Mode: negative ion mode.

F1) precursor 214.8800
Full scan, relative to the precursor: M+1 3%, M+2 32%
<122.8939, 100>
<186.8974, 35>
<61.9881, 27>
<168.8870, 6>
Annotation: Likely inorganic or metal-containing ion. (p = 0.80). Eluted at 0.1 min. Energy setting: 35.

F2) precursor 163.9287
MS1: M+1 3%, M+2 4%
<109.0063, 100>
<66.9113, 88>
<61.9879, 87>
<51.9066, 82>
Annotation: Likely inorganic or metal-containing ion. (p = 0.65). Eluted at 0.2 min. Energy setting: 35.

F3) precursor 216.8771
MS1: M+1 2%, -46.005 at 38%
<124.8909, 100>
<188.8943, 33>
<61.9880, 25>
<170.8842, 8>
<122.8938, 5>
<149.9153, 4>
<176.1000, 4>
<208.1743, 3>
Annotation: Likely inorganic or metal-containing ion. (p = 0.80). Eluted at 0.1 min. Energy setting: 35.

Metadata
Sample origin: Vibrio cholerae
Acquired on: Thermo Fusion Orbitrap
Strain: N16961 background
Material: bacterial cells
Method: rp neg
Study: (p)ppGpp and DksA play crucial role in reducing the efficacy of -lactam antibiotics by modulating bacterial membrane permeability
